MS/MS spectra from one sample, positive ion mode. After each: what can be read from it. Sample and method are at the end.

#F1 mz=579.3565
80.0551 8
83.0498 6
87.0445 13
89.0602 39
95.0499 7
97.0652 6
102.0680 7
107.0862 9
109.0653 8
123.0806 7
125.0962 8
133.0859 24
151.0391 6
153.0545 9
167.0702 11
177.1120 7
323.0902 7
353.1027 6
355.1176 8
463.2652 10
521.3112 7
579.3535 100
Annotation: By mass alone: 153.0545 C8H9O3+, 133.0859 C6H13O3+, 109.0653 C7H9O+, 107.0862 C8H11+, 97.0652 C6H9O+, 89.0602 C4H9O2+, 87.0445 C4H7O2+, 83.0498 C5H7O+. It comes off at 3.7 min.

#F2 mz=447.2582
81.0704 11 C6H9+
83.0497 10 C5H7O+
97.1016 9 C7H13+
101.0601 22 C5H9O2+
107.0859 11 C8H11+
111.0444 40 C6H7O2+
123.1171 10 C9H15+
125.0962 18
129.0548 37 C6H9O3+
133.0649 79 C9H9O+
133.1013 10 C10H13+
134.0683 10
147.0652 21 C6H11O4+
189.1120 17 C9H17O4+
215.1277 100 C11H19O4+
216.1313 14
227.1275 29 C12H19O4+
245.1378 14 C12H21O5+
301.2009 18 C16H29O5+
413.2534 22
429.2481 35 C22H37O8+ loss of H2O
430.2516 11
Annotation: Likely formula C22H38O9 ([M+H]+, ion C22H39O9+). Likely class: Carboxylic acids and derivatives. A better scan would help confirm this. It comes off at 4.5 min.

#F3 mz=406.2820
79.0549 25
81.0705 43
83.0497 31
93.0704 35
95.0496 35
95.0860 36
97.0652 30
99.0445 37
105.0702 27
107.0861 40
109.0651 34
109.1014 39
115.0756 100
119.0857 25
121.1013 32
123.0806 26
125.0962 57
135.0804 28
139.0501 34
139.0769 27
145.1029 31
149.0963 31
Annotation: By mass alone: 149.0963 C10H13O+, 139.0501 C6H7N2O2+, 121.1013 C9H13+, 119.0857 C9H11+, 115.0756 C6H11O2+, 109.1014 C8H13+, 109.0651 C7H9O+, 107.0861 C8H11+, 105.0702 C8H9+, 99.0445 C5H7O2+, 97.0652 C6H9O+, 95.0860 C7H11+, 95.0496 C6H7O+, 93.0704 C7H9+, 83.0497 C5H7O+, 81.0705 C6H9+, 79.0549 C6H7+. It comes off at 3.9 min.

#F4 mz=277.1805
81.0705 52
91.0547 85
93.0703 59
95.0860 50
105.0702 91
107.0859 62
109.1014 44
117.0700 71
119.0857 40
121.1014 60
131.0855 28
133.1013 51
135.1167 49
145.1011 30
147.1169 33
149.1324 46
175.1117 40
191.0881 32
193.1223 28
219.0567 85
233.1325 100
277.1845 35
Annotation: By mass alone: 149.1324 C11H17+, 147.1169 C11H15+, 145.1011 C11H13+, 135.1167 C10H15+, 133.1013 C10H13+, 131.0855 C10H11+, 121.1014 C9H13+, 119.0857 C9H11+, 117.0700 C9H9+, 109.1014 C8H13+, 107.0859 C8H11+, 105.0702 C8H9+, 95.0860 C7H11+, 93.0703 C7H9+, 91.0547 C7H7+, 81.0705 C6H9+. It comes off at 4.2 min.

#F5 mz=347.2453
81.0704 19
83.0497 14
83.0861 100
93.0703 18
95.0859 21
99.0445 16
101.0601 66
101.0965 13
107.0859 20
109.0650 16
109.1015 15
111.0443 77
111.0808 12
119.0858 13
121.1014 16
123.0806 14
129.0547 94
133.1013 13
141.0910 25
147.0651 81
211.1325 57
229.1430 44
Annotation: By mass alone: 141.0910 C8H13O2+, 133.1013 C10H13+, 129.0547 C6H9O3+, 121.1014 C9H13+, 119.0858 C9H11+, 111.0808 C7H11O+, 111.0443 C6H7O2+, 109.1015 C8H13+, 109.0650 C7H9O+, 107.0859 C8H11+, 101.0965 C6H13O+, 101.0601 C5H9O2+, 99.0445 C5H7O2+, 95.0859 C7H11+, 93.0703 C7H9+, 83.0861 C6H11+, 83.0497 C5H7O+, 81.0704 C6H9+. It comes off at 4.0 min.

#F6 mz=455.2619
81.0704 11 C6H9+
93.0702 10 C7H9+
95.0495 7 C6H7O+
95.0860 12 C7H11+
99.0444 10 C5H7O2+
105.0702 8 C8H9+
107.0859 14 C8H11+
109.0651 9 C7H9O+
109.1016 10 C8H13+
119.0856 7 C9H11+
121.1012 9 C9H13+
123.0806 6
125.0962 14
131.1068 13 C7H15O2+
135.1169 6 C10H15+
137.0964 6 C9H13O+
145.1013 7 C11H13+
149.0961 8 C10H13O+
171.1378 6 C10H19O2+
213.1118 8 C11H17O4+
227.1272 11 C12H19O4+
455.2628 100 precursor
Annotation: Ion formula probably C24H39O8+. This ion alone may not settle the call. It comes off at 4.2 min.

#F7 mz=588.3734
81.0704 49 C6H9+
83.0497 49 C5H7O+
85.0654 32 C5H9O+
89.0602 40 C4H9O2+
93.0703 47 C7H9+
95.0496 48 C6H7O+
95.0861 39 C7H11+
97.1016 45 C7H13+
99.0445 34 C5H7O2+
107.0859 73 C8H11+
109.0650 46 C7H9O+
111.0808 36 C7H11O+
117.0911 32 C6H13O2+
119.0860 35 C9H11+
123.0808 42
125.0962 100
133.1009 35 C10H13+
135.0804 31
143.1067 44 C8H15O2+
153.0909 32 C9H13O2+
189.1143 36 C12H15NO+•
227.1277 58 C12H19O4+
Annotation: Ion formula probably C30H54NO10+. It comes off at 4.2 min.

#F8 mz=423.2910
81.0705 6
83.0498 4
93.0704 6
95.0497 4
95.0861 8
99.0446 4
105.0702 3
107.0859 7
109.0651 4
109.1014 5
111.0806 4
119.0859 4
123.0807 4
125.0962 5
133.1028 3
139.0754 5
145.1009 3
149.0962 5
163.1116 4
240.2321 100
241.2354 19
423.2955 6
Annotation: By mass alone: 109.1014 C8H13+, 107.0859 C8H11+, 95.0861 C7H11+, 93.0704 C7H9+, 81.0705 C6H9+. It comes off at 4.3 min.

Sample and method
Source given for the study: environmental samples
Instrument: Q Exactive
Preparation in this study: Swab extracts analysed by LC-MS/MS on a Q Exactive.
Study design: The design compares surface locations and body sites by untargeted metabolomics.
Material: car surface swab
Project: MS Human habitat Group 3
Tags: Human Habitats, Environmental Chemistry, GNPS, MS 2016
